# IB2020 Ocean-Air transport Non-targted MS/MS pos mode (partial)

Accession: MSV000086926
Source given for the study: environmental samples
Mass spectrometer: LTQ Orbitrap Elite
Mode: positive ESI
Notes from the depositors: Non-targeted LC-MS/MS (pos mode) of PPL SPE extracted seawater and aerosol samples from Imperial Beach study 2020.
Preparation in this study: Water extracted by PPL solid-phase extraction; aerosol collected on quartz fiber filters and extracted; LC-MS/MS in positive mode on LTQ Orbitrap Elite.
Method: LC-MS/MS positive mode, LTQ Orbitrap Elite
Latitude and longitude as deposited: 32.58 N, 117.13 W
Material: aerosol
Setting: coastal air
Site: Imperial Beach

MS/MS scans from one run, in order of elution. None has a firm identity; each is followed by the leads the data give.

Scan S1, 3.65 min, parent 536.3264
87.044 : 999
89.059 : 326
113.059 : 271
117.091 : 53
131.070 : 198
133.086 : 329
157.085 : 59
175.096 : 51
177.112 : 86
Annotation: Likely formula C22H46O13 ([M+NH4]+, ion C22H50NO13+). Likely class: Organooxygen compounds.
Peaks:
  87.044 C4H7O2+
  89.059 C4H9O2+
  113.059 C6H9O2+
  117.091 C6H13O2+
  131.070 C6H11O3+
  133.086 C6H13O3+
  157.085 C8H13O3+
  175.096 C8H15O4+
  177.112 C8H17O4+

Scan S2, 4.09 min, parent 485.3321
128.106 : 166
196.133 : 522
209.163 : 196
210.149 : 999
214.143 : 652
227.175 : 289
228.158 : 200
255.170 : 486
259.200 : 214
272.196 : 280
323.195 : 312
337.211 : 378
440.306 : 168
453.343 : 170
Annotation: Tentative composition C24H45N4O6+.
Peaks:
  128.106 C7H14NO+
  196.133 C11H18NO2+
  209.163 C12H21N2O+
  210.149 C12H20NO2+
  214.143 C11H20NO3+
  227.175 C12H23N2O2+
  228.158 C12H22NO3+
  255.170 C13H23N2O3+
  259.200 C13H27N2O3+
  272.196 C13H26N3O3+
  323.195 C17H27N2O4+ (loss of C7H18N2O2)
  337.211 C18H29N2O4+ (loss of C6H16N2O2)

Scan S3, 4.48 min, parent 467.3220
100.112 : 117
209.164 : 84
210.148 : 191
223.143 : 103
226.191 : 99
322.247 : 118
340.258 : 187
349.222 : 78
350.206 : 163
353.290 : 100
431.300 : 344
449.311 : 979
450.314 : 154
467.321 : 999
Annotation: Likely formula C24H42N4O5 ([M+H]+, ion C24H43N4O5+).
Peaks:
  100.112 C6H14N+
  209.164 C12H21N2O+
  210.148 C12H20NO2+
  223.143 C12H19N2O2+
  226.191 C12H24N3O+
  322.247 C18H32N3O2+ (loss of C6H11NO3)
  340.258 C18H34N3O3+ (loss of C6H9NO2)
  349.222 C18H29N4O3+ (loss of C6H14O2)
  350.206 C18H28N3O4+ (loss of C6H15NO)
  353.290 C19H37N4O2+ (loss of C5H6O3)
  431.300 C24H39N4O3+ (loss of 2 H2O)
  449.311 C24H41N4O4+ (loss of H2O)
  467.321 precursor

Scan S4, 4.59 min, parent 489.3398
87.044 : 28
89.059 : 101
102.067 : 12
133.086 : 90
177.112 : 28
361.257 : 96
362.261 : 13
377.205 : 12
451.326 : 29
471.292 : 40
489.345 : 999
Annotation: Fragments with one fitting formula: 133.086 C6H13O3+, 89.059 C4H9O2+, 87.044 C4H7O2+. Commonly read as 133.086 (polyethylene glycol unit), 89.059 (polyethylene glycol unit), though other structures fit. Tentative formulas, best first: C26H49O8+, score 0.29. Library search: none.

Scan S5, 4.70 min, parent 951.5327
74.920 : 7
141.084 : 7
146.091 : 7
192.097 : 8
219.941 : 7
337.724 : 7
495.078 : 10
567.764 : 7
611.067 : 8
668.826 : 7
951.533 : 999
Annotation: Tentative composition C41H84NaO22+. This ion alone may not settle the call.

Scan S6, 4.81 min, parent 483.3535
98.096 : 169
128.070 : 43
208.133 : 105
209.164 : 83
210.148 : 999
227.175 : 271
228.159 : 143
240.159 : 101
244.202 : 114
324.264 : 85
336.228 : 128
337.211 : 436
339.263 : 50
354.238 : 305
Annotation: Likely formula C25H46N4O5 ([M+H]+, ion C25H47N4O5+).
Peaks:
  98.096 C6H12N+
  128.070 C6H10NO2+
  208.133 C12H18NO2+
  209.164 C12H21N2O+
  210.148 C12H20NO2+
  227.175 C12H23N2O2+
  228.159 C12H22NO3+
  240.159 C13H22NO3+
  244.202 C12H26N3O2+
  324.264 C18H34N3O2+ (loss of C7H13NO3)
  336.228 C18H30N3O3+ (loss of C7H17NO2)
  337.211 C18H29N2O4+ (loss of C7H18N2O)
  339.263 C19H35N2O3+ (loss of C6H12N2O2)
  354.238 C18H32N3O4+ (loss of C7H15NO)

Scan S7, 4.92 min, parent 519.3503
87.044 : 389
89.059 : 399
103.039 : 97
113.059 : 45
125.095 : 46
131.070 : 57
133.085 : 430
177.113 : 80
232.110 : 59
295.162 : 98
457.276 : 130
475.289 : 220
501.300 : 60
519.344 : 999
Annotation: Fragments with one fitting formula: 133.085 C6H13O3+, 131.070 C6H11O3+, 125.095 C8H13O+, 103.039 C4H7O3+, 89.059 C4H9O2+, 87.044 C4H7O2+. Commonly read as 133.085 (polyethylene glycol unit), 89.059 (polyethylene glycol unit), though other structures fit. Formula: undetermined. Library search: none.

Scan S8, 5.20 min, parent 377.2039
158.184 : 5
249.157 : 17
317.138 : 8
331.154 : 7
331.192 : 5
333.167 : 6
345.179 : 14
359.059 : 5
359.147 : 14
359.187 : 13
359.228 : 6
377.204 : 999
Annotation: Ion formula C18H30N2NaO5+; adduct and structure open. This ion alone may not settle the call.

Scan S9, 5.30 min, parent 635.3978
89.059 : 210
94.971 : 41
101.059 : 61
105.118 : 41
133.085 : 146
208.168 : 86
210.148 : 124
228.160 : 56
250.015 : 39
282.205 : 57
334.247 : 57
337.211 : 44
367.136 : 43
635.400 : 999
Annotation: Likely formula C31H56N4O8 ([M+Na]+, ion C31H56N4NaO8+). This ion alone may not settle the call.
Peaks:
  101.059 C5H9O2+
  208.168 C13H22NO+
  210.148 C12H20NO2+
  228.160 C13H21N2Na+•
  282.205 C16H28NO3+
  334.247 C19H32N3O2+
  337.211 C18H29N2O4+
  367.136 C16H24NaO8+
  635.400 precursor

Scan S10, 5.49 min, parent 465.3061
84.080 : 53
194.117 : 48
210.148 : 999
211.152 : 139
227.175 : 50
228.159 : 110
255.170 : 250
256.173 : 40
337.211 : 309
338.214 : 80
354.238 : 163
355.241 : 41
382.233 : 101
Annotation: Tentative composition C24H41N4O5+.
Peaks:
  84.080 C5H10N+
  194.117 C11H16NO2+
  210.148 C12H20NO2+
  227.175 C12H23N2O2+
  228.159 C12H22NO3+
  255.170 C13H23N2O3+
  337.211 C18H29N2O4+ (loss of C6H12N2O)
  354.238 C18H32N3O4+ (loss of C6H9NO)
  382.233 C19H32N3O5+ (loss of C5H9N)

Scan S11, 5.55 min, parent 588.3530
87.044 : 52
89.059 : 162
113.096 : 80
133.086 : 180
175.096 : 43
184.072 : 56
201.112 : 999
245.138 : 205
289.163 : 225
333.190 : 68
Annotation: Fragments with one fitting formula: 133.086 C6H13O3+, 113.096 C7H13O+, 89.059 C4H9O2+, 87.044 C4H7O2+. Commonly read as 133.086 (polyethylene glycol unit), 89.059 (polyethylene glycol unit), though other structures fit. Tentative formulas, best first: C33H50NO8+, score 0.15. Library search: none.

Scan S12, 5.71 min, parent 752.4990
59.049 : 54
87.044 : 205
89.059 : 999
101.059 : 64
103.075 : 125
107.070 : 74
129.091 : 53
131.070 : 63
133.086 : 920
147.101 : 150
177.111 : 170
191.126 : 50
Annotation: Likely formula C34H70O16 ([M+NH4]+, ion C34H74NO16+). Likely class: Organooxygen compounds.
Peaks:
  59.049 C3H7O+
  87.044 C4H7O2+
  89.059 C4H9O2+
  101.059 C5H9O2+
  103.075 C5H11O2+
  107.070 C4H11O3+
  129.091 C7H13O2+
  131.070 C6H11O3+
  133.086 C6H13O3+
  147.101 C7H15O3+
  177.111 C8H17O4+
  191.126 C9H19O4+

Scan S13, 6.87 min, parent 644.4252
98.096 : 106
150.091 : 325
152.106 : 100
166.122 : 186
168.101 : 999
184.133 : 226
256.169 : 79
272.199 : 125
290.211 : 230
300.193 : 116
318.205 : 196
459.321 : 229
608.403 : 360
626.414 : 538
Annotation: Tentative composition C36H58N3O7+. This ion alone may not settle the call.
Peaks:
  98.096 C6H12N+
  150.091 C9H12NO+
  152.106 C9H14NO+
  166.122 C10H16NO+
  168.101 C9H14NO2+
  184.133 C10H18NO2+
  256.169 C17H22NO+
  290.211 C18H28NO2+
  318.205 C19H28NO3+
  459.321 C27H43N2O4+ (loss of C9H15NO3)
  608.403 C36H54N3O5+ (loss of 2 H2O)
  626.414 C36H56N3O6+ (loss of H2O)

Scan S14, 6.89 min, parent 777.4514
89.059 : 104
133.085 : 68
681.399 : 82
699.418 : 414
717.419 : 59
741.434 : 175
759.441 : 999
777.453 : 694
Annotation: Mass differences fit H2O to 759.441. Fragments with one fitting formula: 89.059 C4H9O2+. Formula: undetermined. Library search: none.

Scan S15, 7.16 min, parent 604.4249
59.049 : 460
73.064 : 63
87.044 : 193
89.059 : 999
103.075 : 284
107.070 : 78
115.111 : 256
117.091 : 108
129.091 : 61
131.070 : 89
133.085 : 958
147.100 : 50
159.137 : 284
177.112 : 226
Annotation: Likely formula C28H58O12 ([M+NH4]+, ion C28H62NO12+). Likely class: Organooxygen compounds.
Ranked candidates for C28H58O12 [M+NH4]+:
  CC(CO)OCC(C)OCC(C)OCC(C)OCC(C)OCC(C)OCCOCCOCCOCCOCCO (in silico), p=0.09
  CC(O)COC(C)COC(C)COC(C)COC(C)COC(C)COCCOCCOCCOCCOCCO (in silico), p=0.04
  other, p=0.87
Peaks:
  59.049 C3H7O+
  73.064 C4H9O+
  87.044 C4H7O2+
  89.059 C4H9O2+
  103.075 C5H11O2+
  107.070 C4H11O3+
  115.111 C7H15O+
  117.091 C6H13O2+
  129.091 C7H13O2+
  131.070 C6H11O3+
  133.085 C6H13O3+
  147.100 C7H15O3+
  159.137 C9H19O2+
  177.112 C8H17O4+
